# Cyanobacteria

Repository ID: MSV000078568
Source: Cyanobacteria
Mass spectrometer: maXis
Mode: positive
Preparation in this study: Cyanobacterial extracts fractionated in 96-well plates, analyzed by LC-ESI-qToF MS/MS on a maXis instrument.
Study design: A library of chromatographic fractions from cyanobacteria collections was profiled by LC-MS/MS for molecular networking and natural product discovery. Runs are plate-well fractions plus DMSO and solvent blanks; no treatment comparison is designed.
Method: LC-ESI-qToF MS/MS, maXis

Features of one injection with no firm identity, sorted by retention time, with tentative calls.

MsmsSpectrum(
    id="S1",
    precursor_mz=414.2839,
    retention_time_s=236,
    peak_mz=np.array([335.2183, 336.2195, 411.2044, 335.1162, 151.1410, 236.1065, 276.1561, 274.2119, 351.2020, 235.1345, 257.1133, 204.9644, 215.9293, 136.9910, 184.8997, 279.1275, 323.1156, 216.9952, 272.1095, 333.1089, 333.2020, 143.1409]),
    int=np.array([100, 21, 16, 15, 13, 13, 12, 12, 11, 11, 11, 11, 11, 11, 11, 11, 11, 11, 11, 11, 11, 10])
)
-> Ion formula probably C22H40NO6+.

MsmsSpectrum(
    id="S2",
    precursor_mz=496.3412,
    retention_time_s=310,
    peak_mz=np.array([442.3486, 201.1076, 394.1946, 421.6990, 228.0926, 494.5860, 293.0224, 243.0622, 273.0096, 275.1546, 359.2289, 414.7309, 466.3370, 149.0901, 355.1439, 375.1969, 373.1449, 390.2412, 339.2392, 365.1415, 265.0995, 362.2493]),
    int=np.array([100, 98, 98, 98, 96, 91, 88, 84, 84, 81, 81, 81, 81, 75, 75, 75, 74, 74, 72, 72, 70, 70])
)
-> Ion formula probably C24H51NO7P+. A better scan would help confirm this.

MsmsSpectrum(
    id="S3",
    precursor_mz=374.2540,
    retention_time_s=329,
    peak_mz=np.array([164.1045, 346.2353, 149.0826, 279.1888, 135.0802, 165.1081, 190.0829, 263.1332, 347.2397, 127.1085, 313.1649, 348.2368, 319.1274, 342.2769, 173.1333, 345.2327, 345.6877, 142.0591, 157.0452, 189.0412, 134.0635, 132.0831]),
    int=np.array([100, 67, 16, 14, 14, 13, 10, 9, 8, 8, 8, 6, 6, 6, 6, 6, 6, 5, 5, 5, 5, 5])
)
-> Ion formula probably C23H36NOS+. A better scan would help confirm this. Some main peaks are unassigned, so the spectrum may be mixed.

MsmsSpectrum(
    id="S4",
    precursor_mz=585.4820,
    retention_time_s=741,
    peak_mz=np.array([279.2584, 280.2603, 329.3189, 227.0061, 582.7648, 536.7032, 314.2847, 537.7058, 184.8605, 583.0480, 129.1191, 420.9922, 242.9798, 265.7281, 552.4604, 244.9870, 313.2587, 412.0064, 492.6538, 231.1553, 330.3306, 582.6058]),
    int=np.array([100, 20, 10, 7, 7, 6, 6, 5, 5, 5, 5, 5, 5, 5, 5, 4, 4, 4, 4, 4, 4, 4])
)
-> Ion formula probably C28H65N4O8+. Another ion of the same compound would help confirm this.
Peaks:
m/z 313.2587 C16H33N4O2+
m/z 314.2847 C22H36N+
